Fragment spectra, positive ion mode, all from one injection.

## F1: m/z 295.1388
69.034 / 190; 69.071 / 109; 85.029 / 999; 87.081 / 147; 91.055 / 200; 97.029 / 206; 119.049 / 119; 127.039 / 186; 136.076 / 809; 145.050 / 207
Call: By mass alone: 145.050 C6H9O4+, 136.076 C8H10NO+, 91.055 C7H7+, 87.081 C5H11O+, 85.029 C4H5O2+. Energy setting: 27.5.

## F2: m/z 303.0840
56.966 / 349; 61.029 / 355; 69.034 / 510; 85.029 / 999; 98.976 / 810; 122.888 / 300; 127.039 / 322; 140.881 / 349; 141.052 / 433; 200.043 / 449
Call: By mass alone: 127.039 C6H7O3+, 85.029 C4H5O2+, 69.034 C4H5O+. Energy setting: 27.5.

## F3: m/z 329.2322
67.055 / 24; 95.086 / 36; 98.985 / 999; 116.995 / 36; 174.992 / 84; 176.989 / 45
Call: Best ion formula, uncertain: C18H33O5+. The call may need more than this one scan. Much of the strong signal is not assigned to this ion. Energy setting: 27.5.

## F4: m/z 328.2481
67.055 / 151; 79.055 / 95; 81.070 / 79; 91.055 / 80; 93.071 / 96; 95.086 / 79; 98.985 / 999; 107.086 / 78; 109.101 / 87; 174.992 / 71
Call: Likely formula C18H30O4 ([M+NH4]+, ion C18H34NO4+). Much of the strong signal is not assigned to this ion. Energy setting: 27.5.

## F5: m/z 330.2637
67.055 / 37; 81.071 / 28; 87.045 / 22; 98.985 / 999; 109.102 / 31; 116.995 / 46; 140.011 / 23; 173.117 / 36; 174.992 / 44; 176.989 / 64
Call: Likely formula C18H32O4 ([M+NH4]+, ion C18H36NO4+). Much of the strong signal is not assigned to this ion. Energy setting: 27.5.

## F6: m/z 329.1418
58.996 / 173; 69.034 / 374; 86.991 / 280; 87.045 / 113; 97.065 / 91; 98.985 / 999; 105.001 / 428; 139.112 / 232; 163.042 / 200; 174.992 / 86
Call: Best ion formula, uncertain: C16H25O5S+. Energy setting: 27.5.
Peak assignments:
58.996 C2H3S+
69.034 C4H5O+
86.991 C3H3OS+
87.045 C4H7O2+
97.065 C6H9O+
105.001 C3H5O2S+
139.112 C9H15O+
163.042 C6H11O3S+

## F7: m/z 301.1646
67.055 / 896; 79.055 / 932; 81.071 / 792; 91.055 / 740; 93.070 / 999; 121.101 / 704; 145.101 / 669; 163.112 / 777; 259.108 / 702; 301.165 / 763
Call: Mass differences fit C6H12O6 to 121.101. By mass alone: 163.112 C11H15O+, 121.101 C9H13+, 93.070 C7H9+, 91.055 C7H7+, 81.071 C6H9+. Energy setting: 27.5.

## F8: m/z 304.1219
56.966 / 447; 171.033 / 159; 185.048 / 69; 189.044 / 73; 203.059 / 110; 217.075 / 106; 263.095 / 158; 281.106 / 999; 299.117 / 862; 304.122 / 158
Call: Likely calcium adduct ion: CaC15H22NO3+. Energy setting: 27.5.

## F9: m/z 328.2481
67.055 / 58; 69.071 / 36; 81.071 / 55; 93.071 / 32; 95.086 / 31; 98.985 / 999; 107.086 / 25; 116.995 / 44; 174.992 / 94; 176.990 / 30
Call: Likely formula C18H30O4 ([M+NH4]+, ion C18H34NO4+). Much of the strong signal is not assigned to this ion. Energy setting: 27.5.

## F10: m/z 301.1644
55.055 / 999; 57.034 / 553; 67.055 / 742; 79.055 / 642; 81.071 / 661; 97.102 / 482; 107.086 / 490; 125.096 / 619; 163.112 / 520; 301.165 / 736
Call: Tentatively bis(oxiran-2-ylmethyl) nonanedioate, O=C(CCCCCCCC(=O)OCC1CO1)OCC1CO1 (C15H24O6, [M+H]+). Energy setting: 27.5.
Chance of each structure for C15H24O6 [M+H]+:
bis(oxiran-2-ylmethyl) nonanedioate, O=C(CCCCCCCC(=O)OCC1CO1)OCC1CO1, p=51%
not listed, p=49%
Peak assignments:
55.055 C4H7+
57.034 C3H5O+
67.055 C5H7+
79.055 C6H7+
81.071 C6H9+
97.102 C7H13+
107.086 C8H11+
125.096 C8H13O+
163.112 C11H15O+
301.165 precursor

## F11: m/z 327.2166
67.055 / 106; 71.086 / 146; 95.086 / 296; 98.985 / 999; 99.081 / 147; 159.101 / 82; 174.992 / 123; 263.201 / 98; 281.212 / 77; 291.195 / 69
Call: Likely formula C18H30O5 ([M+H]+, ion C18H31O5+). Much of the strong signal is not assigned to this ion. Energy setting: 27.5.

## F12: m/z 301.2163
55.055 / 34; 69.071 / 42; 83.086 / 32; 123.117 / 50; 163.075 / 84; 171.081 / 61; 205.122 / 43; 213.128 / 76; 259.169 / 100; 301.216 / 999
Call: Tentatively Sugiol, CC(C)c1cc2c(cc1O)C1(C)CCCC(C)(C)C1CC2=O or a related isomer (C20H28O2, [M+H]+). Likely class: Prenol lipids. Energy setting: 27.5.
Chance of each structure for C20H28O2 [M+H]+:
Sugiol, CC(C)c1cc2c(cc1O)C1(C)CCCC(C)(C)C1CC2=O, p=23%
CC(C)c1cc2c(cc1O)C(=O)CC1C(C)(C)CCCC21C, p=10%
CC(C)c1c(O)ccc2c1CC(=O)C1C(C)(C)CCCC21C, p=7%
not listed, p=60%
Peak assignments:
55.055 C4H7+
69.071 C5H9+
83.086 C6H11+
123.117 C9H15+
163.075 C10H11O2+
171.081 C12H11O+
205.122 C13H17O2+
213.128 C15H17O+
259.169 C17H23O2+
301.216 precursor

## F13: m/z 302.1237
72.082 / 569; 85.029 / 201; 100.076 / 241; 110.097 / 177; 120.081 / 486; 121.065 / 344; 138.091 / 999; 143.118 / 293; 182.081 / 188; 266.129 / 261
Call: Best ion formula, uncertain: C13H20NO7+. Energy setting: 27.5.
Peak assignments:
72.082 C4H10N+
85.029 C4H5O2+
100.076 C5H10NO+
110.097 C7H12N+
120.081 C8H10N+
121.065 C8H9O+
138.091 C8H12NO+
182.081 C9H12NO3+

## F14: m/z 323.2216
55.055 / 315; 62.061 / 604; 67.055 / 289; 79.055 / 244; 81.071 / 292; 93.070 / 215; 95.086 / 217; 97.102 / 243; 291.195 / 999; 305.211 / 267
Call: Tentatively the lipid FA 18:4;O2 methyl ester (C19H30O4, [M+H]+). Energy setting: 27.5.
Peak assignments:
55.055 C4H7+
67.055 C5H7+
79.055 C6H7+
81.071 C6H9+
93.070 C7H9+
95.086 C7H11+
97.102 C7H13+
291.195 C18H27O3+
305.211 C19H29O3+

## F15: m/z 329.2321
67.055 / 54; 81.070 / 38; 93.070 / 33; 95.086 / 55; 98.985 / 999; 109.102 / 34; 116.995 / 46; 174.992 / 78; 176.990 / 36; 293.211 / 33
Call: Best ion formula, uncertain: C18H33O5+. Much of the strong signal is not assigned to this ion. Energy setting: 27.5.

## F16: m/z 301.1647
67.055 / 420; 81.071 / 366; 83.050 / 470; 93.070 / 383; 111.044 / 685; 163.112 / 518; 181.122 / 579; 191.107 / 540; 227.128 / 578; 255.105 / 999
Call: Best ion formula, uncertain: C15H25O6+. Energy setting: 27.5.
Peak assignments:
67.055 C5H7+
81.071 C6H9+
83.050 C5H7O+
93.070 C7H9+
111.044 C6H7O2+
163.112 C11H15O+
181.122 C11H17O2+
191.107 C12H15O2+
227.128 C12H19O4+

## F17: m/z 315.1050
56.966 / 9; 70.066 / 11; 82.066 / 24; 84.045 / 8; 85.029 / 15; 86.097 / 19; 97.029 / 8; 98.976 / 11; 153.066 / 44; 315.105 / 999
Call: By mass alone: 153.066 C7H9N2O2+, 97.029 C5H5O2+, 85.029 C4H5O2+, 84.045 C4H6NO+, 82.066 C5H8N+. Energy setting: 27.5.

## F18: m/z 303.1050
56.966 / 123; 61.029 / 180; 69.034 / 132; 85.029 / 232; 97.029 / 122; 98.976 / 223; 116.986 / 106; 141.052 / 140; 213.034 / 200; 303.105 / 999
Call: Likely formula C11H20O8 ([M+Na]+, ion C11H20NaO8+). Energy setting: 27.5.

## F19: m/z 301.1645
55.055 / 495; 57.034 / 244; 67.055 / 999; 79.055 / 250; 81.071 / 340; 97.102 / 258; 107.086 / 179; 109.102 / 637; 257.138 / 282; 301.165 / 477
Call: Tentatively bis(oxiran-2-ylmethyl) nonanedioate, O=C(CCCCCCCC(=O)OCC1CO1)OCC1CO1 (C15H24O6, [M+H]+). Energy setting: 27.5.
Chance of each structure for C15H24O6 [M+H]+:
bis(oxiran-2-ylmethyl) nonanedioate, O=C(CCCCCCCC(=O)OCC1CO1)OCC1CO1, p=51%
not listed, p=49%
Peak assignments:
55.055 C4H7+
57.034 C3H5O+
67.055 C5H7+
79.055 C6H7+
81.071 C6H9+
97.102 C7H13+
107.086 C8H11+
109.102 C8H13+
257.138 C13H21O5+
301.165 precursor

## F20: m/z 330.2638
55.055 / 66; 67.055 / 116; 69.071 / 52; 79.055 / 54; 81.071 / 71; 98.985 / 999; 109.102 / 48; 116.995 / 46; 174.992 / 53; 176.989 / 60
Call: Likely formula C18H32O4 ([M+NH4]+, ion C18H36NO4+). Much of the strong signal is not assigned to this ion. Energy setting: 27.5.

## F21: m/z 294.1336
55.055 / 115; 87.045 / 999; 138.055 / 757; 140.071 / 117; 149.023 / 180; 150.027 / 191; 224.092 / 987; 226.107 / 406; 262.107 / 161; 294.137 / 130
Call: Likely formula C15H19NO5 ([M+H]+, ion C15H20NO5+). Energy setting: 27.5.
Peak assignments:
55.055 C4H7+
87.045 C4H7O2+
138.055 C7H8NO2+
140.071 C7H10NO2+
149.023 C8H5O3+
224.092 C11H14NO4+
226.107 C11H16NO4+
262.107 C14H16NO4+
294.137 precursor

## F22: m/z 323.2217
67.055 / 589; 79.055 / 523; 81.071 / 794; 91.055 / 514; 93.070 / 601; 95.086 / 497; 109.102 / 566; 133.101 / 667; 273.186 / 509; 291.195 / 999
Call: Tentatively the lipid FA 18:4;O2 methyl ester (C19H30O4, [M+H]+). Energy setting: 27.5.
Peak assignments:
67.055 C5H7+
79.055 C6H7+
81.071 C6H9+
91.055 C7H7+
93.070 C7H9+
95.086 C7H11+
109.102 C8H13+
133.101 C10H13+
273.186 C18H25O2+
291.195 C18H27O3+

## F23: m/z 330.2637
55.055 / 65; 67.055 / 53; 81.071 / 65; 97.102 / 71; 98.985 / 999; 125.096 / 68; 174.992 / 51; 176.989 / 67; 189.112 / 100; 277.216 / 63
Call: Likely formula C18H32O4 ([M+NH4]+, ion C18H36NO4+). Much of the strong signal is not assigned to this ion. Energy setting: 27.5.

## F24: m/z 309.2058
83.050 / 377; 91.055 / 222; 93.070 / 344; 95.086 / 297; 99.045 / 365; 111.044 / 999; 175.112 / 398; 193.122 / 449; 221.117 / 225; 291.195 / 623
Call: Tentatively the lipid FA 18:4;O2 (C18H28O4, [M+H]+). Energy setting: 27.5.
Peak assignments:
83.050 C5H7O+
91.055 C7H7+
93.070 C7H9+
95.086 C7H11+
99.045 C5H7O2+
111.044 C6H7O2+
175.112 C12H15O+
193.122 C12H17O2+
221.117 C13H17O3+

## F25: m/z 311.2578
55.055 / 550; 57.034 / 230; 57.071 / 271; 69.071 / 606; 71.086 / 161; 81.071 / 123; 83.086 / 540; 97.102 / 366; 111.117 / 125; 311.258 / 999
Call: Tentatively the lipid MG 16:1 (C19H36O4, [M+H-H2O]+). Energy setting: 27.5.
Peak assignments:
55.055 C4H7+
57.034 C3H5O+
57.071 C4H9+
69.071 C5H9+
71.086 C5H11+
81.071 C6H9+
83.086 C6H11+
97.102 C7H13+
111.117 C8H15+
311.258 precursor

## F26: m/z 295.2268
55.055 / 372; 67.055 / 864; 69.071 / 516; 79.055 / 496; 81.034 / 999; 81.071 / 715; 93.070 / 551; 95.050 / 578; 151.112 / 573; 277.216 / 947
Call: Tentatively the lipid FA 18:3;O (C18H30O3, [M+H]+). Energy setting: 27.5.
Peak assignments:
55.055 C4H7+
67.055 C5H7+
69.071 C5H9+
79.055 C6H7+
81.034 C5H5O+
81.071 C6H9+
93.070 C7H9+
95.050 C6H7O+
151.112 C10H15O+
277.216 C18H29O2+

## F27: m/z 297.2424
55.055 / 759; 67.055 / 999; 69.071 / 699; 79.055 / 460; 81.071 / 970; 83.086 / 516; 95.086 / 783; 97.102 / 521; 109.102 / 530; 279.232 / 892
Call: Likely the lipid FA 18:2;O (C18H32O3, [M+H]+). Energy setting: 27.5.
Peak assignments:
55.055 C4H7+
67.055 C5H7+
69.071 C5H9+
79.055 C6H7+
81.071 C6H9+
83.086 C6H11+
95.086 C7H11+
97.102 C7H13+
109.102 C8H13+
279.232 C18H31O2+

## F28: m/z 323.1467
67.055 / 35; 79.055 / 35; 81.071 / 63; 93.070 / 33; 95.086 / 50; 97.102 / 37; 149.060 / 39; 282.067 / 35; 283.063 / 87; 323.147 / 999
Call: Best ion formula, uncertain: C15H24NaO6+. The call may need more than this one scan. Energy setting: 27.5.
Peak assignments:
67.055 C5H7+
79.055 C6H7+
81.071 C6H9+
93.070 C7H9+
95.086 C7H11+
97.102 C7H13+
149.060 C9H9O2+
323.147 precursor

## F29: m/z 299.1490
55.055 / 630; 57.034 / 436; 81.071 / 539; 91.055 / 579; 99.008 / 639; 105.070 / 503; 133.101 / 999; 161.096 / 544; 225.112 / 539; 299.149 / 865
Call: Likely formula C15H22O6 ([M+H]+, ion C15H23O6+). Energy setting: 27.5.
Peak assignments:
55.055 C4H7+
57.034 C3H5O+
81.071 C6H9+
91.055 C7H7+
99.008 C4H3O3+
105.070 C8H9+
133.101 C10H13+
161.096 C11H13O+
299.149 precursor

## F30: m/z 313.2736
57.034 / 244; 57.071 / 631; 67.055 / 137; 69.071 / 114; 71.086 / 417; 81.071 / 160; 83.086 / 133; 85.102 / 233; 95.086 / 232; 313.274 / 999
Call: Likely the lipid MG 16:0 (C19H38O4, [M+H-H2O]+). Energy setting: 27.5.
Peak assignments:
57.034 C3H5O+
57.071 C4H9+
67.055 C5H7+
69.071 C5H9+
71.086 C5H11+
81.071 C6H9+
83.086 C6H11+
85.102 C6H13+
95.086 C7H11+
313.274 precursor

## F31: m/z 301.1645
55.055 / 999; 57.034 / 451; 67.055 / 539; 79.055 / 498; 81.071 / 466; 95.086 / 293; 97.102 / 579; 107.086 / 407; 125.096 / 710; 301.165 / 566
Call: Tentatively bis(oxiran-2-ylmethyl) nonanedioate, O=C(CCCCCCCC(=O)OCC1CO1)OCC1CO1 (C15H24O6, [M+H]+). Energy setting: 27.5.
Chance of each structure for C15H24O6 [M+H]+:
bis(oxiran-2-ylmethyl) nonanedioate, O=C(CCCCCCCC(=O)OCC1CO1)OCC1CO1, p=51%
not listed, p=49%
Peak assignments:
55.055 C4H7+
57.034 C3H5O+
67.055 C5H7+
79.055 C6H7+
81.071 C6H9+
95.086 C7H11+
97.102 C7H13+
107.086 C8H11+
125.096 C8H13O+
301.165 precursor

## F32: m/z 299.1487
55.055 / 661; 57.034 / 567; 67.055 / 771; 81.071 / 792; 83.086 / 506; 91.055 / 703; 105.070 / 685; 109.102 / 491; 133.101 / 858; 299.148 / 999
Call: Likely formula C15H22O6 ([M+H]+, ion C15H23O6+). Energy setting: 27.5.
Peak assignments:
55.055 C4H7+
57.034 C3H5O+
67.055 C5H7+
81.071 C6H9+
83.086 C6H11+
91.055 C7H7+
105.070 C8H9+
109.102 C8H13+
133.101 C10H13+
299.148 precursor

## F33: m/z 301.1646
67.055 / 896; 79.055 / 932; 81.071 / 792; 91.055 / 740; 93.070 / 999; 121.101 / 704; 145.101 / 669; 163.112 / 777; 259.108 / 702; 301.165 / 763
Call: Mass differences fit C6H12O6 to 121.101. By mass alone: 163.112 C11H15O+, 121.101 C9H13+, 93.070 C7H9+, 91.055 C7H7+, 81.071 C6H9+. Energy setting: 27.5.

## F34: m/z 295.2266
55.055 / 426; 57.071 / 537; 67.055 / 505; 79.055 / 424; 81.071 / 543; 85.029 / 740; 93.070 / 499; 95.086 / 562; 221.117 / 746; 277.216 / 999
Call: Mass differences fit H2O to 277.216. By mass alone: 95.086 C7H11+, 93.070 C7H9+, 85.029 C4H5O2+. Energy setting: 27.5.

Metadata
Organism listed for the study: Hydrangea macrophylla
Acquired on: Q Exactive
Data set: Reference metabolome of Hydrangea macrophylla, several tissues, redundant spectra removed
